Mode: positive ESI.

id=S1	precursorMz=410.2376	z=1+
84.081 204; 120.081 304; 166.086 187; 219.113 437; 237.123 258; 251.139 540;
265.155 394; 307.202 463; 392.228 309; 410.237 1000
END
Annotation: Neutral losses: H2O to 392.228. Low-mass fragments fit 120.081 C8H10N+, 84.081 C5H10N+. Possible markers: 120.081 (phenylalanine immonium), 84.081 (lysine or pipecolate immonium). RT 217 s.

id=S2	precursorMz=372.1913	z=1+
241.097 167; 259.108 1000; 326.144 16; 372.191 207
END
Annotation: Ion formula probably C18H27N3NaO4+. Another ion of the same compound would help confirm this. Estimated probability 0.68. RT 218 s.
Peak formulas, by exact mass: 259.108 C14H15N2O3+; 372.191 precursor

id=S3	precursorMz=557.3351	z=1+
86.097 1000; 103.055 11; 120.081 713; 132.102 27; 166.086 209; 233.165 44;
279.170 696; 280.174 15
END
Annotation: Tentatively H-Leu-Phe-OH, CC(C)CC(N)C(=O)NC(Cc1ccccc1)C(=O)O or a related isomer (C15H22N2O3, [2M+H]+). Another ion of the same compound would help confirm this. Estimated probability 0.51. RT 218 s.
Peak formulas, by exact mass: 86.097 C5H12N+; 120.081 C8H10N+; 166.086 C9H12NO2+; 233.165 C14H21N2O+; 279.170 C15H23N2O3+

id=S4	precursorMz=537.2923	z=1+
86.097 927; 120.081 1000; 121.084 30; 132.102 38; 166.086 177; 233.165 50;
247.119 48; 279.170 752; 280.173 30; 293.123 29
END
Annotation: Ion formula probably C26H41N4O8+. Estimated probability 0.61. RT 219 s.
Peak formulas, by exact mass: 86.097 C5H12N+; 120.081 C8H10N+; 166.086 C9H12NO2+; 233.165 C14H21N2O+; 279.170 C15H23N2O3+

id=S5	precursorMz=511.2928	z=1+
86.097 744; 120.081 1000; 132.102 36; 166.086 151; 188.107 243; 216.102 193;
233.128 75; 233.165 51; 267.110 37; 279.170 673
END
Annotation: Ion formula probably C28H39N4O5+. Estimated probability 0.73. RT 219 s.
Peak formulas, by exact mass: 86.097 C5H12N+; 120.081 C8H10N+; 166.086 C9H12NO2+; 188.107 C12H14NO+; 216.102 C13H14NO2+; 233.128 C13H17N2O2+; 233.165 C14H21N2O+; 279.170 C15H23N2O3+

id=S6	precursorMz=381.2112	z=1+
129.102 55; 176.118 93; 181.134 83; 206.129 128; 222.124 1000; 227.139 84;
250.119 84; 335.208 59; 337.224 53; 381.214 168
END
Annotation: Low-mass fragments fit 129.102 C6H13N2O+. RT 220 s.

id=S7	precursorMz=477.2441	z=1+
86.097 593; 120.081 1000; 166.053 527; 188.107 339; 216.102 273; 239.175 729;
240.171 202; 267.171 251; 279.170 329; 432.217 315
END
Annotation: Low-mass fragments fit 120.081 C8H10N+, 86.097 C5H12N+. Possible markers: 120.081 (phenylalanine immonium), 86.097 (leucine or isoleucine immonium). Formula candidates: C21H37N2O10+ 0.08. RT 221 s.

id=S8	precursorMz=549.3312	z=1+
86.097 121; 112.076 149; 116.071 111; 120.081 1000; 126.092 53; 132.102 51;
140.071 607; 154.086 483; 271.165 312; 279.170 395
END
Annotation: Low-mass fragments fit 126.092 C7H12NO+, 120.081 C8H10N+, 116.071 C5H10NO2+, 112.076 C6H10NO+, 86.097 C5H12N+. Possible markers: 120.081 (phenylalanine immonium). Formula candidates: C26H50N2O8P+ 0.24. RT 221 s.

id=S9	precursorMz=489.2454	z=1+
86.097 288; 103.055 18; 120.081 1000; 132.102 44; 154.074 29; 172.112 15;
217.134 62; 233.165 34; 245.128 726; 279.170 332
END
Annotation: Possibly a dimer of the ion at 245.128. Low-mass fragments fit 120.081 C8H10N+, 86.097 C5H12N+. Possible markers: 120.081 (phenylalanine immonium), 86.097 (leucine or isoleucine immonium). Formula candidates: C22H37N2O10+ 0.39. RT 221 s.

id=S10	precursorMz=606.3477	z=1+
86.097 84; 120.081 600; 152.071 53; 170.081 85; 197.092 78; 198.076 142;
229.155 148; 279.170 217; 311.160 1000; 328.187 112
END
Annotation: Low-mass fragments fit 120.081 C8H10N+, 86.097 C5H12N+. Possible markers: 120.081 (phenylalanine immonium). RT 222 s.

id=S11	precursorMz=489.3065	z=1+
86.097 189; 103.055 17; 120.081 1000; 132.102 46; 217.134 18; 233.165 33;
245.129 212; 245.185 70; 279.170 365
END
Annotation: Low-mass fragments fit 120.081 C8H10N+, 86.097 C5H12N+. Possible markers: 120.081 (phenylalanine immonium), 86.097 (leucine or isoleucine immonium). RT 222 s.

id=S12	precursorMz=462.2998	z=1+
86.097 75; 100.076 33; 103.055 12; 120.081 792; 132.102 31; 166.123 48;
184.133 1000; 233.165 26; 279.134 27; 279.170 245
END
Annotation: Low-mass fragments fit 120.081 C8H10N+, 86.097 C5H12N+. Possible markers: 120.081 (phenylalanine immonium). RT 224 s.

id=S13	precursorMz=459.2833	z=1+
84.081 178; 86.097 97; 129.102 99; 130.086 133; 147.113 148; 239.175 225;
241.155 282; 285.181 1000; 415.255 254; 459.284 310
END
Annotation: Low-mass fragments fit 147.113 C6H15N2O2+, 130.086 C6H12NO2+, 129.102 C6H13N2O+, 86.097 C5H12N+, 84.081 C5H10N+. Possible markers: 84.081 (lysine or pipecolate immonium). RT 224 s.

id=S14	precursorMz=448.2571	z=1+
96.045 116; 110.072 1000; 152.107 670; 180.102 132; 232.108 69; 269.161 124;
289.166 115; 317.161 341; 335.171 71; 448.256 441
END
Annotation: Low-mass fragments fit 96.045 C5H6NO+. RT 225 s.

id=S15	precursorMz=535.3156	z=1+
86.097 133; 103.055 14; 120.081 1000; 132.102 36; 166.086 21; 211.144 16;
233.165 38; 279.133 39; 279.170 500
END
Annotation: Low-mass fragments fit 120.081 C8H10N+, 86.097 C5H12N+. Possible markers: 120.081 (phenylalanine immonium). Formula candidates: C32H43N2O5+ 0.10. RT 225 s.

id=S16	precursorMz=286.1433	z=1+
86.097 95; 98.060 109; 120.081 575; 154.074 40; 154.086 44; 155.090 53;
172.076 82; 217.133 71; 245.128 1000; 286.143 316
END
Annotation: Low-mass fragments fit 120.081 C8H10N+, 98.060 C5H8NO+, 86.097 C5H12N+. Possible markers: 120.081 (phenylalanine immonium). RT 227 s.

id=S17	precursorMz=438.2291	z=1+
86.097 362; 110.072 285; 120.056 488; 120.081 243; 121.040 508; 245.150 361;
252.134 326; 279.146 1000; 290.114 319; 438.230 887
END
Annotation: Low-mass fragments fit 120.081 C8H10N+, 86.097 C5H12N+. Possible markers: 120.081 (phenylalanine immonium), 86.097 (leucine or isoleucine immonium). RT 228 s.

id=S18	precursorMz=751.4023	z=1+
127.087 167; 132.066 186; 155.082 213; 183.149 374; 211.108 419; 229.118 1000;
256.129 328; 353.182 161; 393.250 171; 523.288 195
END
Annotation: Ion formula probably C39H55N6O9+. Estimated probability 0.81. RT 228 s.
Peak formulas, by exact mass: 127.087 C6H11N2O+; 132.066 C5H10NO3+; 155.082 C7H11N2O2+; 183.149 C10H19N2O+; 211.108 C10H15N2O3+; 229.118 C10H17N2O4+; 256.129 C11H18N3O4+

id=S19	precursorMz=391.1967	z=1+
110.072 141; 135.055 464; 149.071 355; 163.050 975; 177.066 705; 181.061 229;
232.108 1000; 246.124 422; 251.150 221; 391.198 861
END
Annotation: Ion formula probably C19H27N4O5+. A better scan would help confirm this. Estimated probability 0.58. RT 228 s.
Peak formulas, by exact mass: 110.072 C5H8N3+; 135.055 C7H7N2O+; 149.071 C8H9N2O+; 163.050 C8H7N2O2+; 177.066 C9H9N2O2+; 181.061 C8H9N2O3+; 232.108 C12H14N3O2+; 246.124 C13H16N3O2+; 251.150 C12H19N4O2+; 391.198 precursor

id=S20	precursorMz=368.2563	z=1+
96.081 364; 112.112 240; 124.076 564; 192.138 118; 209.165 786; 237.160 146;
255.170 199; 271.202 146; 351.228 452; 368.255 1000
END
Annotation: Ion formula probably C19H34N3O4+. Estimated probability 0.80. RT 230 s.
Peak formulas, by exact mass: 96.081 C6H10N+; 112.112 C7H14N+; 124.076 C7H10NO+; 192.138 C12H18NO+; 209.165 C12H21N2O+; 237.160 C13H21N2O2+; 255.170 C13H23N2O3+; 271.202 C14H27N2O3+ loss of C5H7NO; 351.228 C19H31N2O4+ loss of NH3; 368.255 precursor

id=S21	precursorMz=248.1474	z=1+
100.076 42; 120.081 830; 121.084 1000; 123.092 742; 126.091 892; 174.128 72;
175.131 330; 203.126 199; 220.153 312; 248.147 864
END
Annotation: Neutral losses: CO to 220.153, CH3NO to 203.126. Low-mass fragments fit 174.128 C12H16N+, 123.092 C7H11N2+, 120.081 C8H10N+. Possible markers: 120.081 (phenylalanine immonium). RT 230 s.

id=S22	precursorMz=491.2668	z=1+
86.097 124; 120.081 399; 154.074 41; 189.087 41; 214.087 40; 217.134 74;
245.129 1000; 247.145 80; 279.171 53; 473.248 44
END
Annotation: Low-mass fragments fit 120.081 C8H10N+, 86.097 C5H12N+. Possible markers: 120.081 (phenylalanine immonium). RT 231 s.

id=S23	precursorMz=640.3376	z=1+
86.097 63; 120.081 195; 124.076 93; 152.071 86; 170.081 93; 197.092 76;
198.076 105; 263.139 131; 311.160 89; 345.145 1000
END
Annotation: Low-mass fragments fit 124.076 C7H10NO+, 120.081 C8H10N+, 86.097 C5H12N+. Possible markers: 120.081 (phenylalanine immonium). RT 231 s.

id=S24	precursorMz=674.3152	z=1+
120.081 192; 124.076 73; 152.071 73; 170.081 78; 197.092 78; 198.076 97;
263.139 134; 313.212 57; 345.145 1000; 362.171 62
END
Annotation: Low-mass fragments fit 124.076 C7H10NO+, 120.081 C8H10N+. Possible markers: 120.081 (phenylalanine immonium). RT 232 s.

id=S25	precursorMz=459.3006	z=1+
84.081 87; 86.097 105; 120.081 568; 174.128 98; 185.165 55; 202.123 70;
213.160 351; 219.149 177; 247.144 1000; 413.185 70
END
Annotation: Low-mass fragments fit 174.128 C12H16N+, 120.081 C8H10N+, 86.097 C5H12N+, 84.081 C5H10N+. Possible markers: 120.081 (phenylalanine immonium). Formula candidates: C30H39N2O2+ 0.33; C22H43N4O4S+ 0.14. RT 232 s.

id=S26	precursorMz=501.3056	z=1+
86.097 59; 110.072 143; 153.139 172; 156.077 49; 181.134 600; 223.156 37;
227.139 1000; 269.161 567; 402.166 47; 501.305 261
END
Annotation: Low-mass fragments fit 153.139 C9H17N2+, 86.097 C5H12N+. RT 234 s.

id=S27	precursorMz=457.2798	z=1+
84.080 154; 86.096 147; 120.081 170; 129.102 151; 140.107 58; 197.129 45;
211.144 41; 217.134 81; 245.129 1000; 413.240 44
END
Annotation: Low-mass fragments fit 129.102 C6H13N2O+, 120.081 C8H10N+, 86.096 C5H12N+, 84.080 C5H10N+. Possible markers: 120.081 (phenylalanine immonium), 84.080 (lysine or pipecolate immonium). RT 235 s.

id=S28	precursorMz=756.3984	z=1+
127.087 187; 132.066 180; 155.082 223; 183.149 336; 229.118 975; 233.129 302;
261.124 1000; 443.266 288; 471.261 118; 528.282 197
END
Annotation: Low-mass fragments fit 132.066 C5H10NO3+, 127.087 C6H11N2O+. RT 235 s.

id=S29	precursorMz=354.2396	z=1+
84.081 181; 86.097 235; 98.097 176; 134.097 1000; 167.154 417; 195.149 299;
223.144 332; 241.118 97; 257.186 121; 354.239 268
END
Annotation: Ion formula probably C18H32N3O4+. A better scan would help confirm this. Estimated probability 0.70. RT 237 s.
Peak formulas, by exact mass: 84.081 C5H10N+; 86.097 C5H12N+; 98.097 C6H12N+; 134.097 C9H12N+; 167.154 C10H19N2+; 195.149 C11H19N2O+; 223.144 C12H19N2O2+; 241.118 C11H17N2O4+; 257.186 C13H25N2O3+ loss of C5H7NO; 354.239 precursor

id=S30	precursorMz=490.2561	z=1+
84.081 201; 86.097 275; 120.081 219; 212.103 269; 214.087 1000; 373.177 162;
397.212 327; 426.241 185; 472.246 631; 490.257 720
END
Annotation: Neutral losses: H2O to 472.246, CH2O2 + H2O to 426.241. Formula candidates: C25H36N3O7+ 0.67. Top candidate: [M+H]+ of C25H35N3O7. Under C25H36N3O7+: assigned ions: 472.246 C25H34N3O6+, 426.241 C24H32N3O4+, 397.212 C23H29N2O4+, 373.177 C20H25N2O5+, 214.087 C13H12NO2+, 212.103 C9H14N3O3+, 120.081 C8H10N+, 86.097 C5H12N+, 84.081 C5H10N+. RT 237 s.

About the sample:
Organism or sample type: Alteromonas
MS platform: Q Exactive
Genotype: wild type
Medium: iron-supplemented medium
Extract: PPL SPE, not acidified
Data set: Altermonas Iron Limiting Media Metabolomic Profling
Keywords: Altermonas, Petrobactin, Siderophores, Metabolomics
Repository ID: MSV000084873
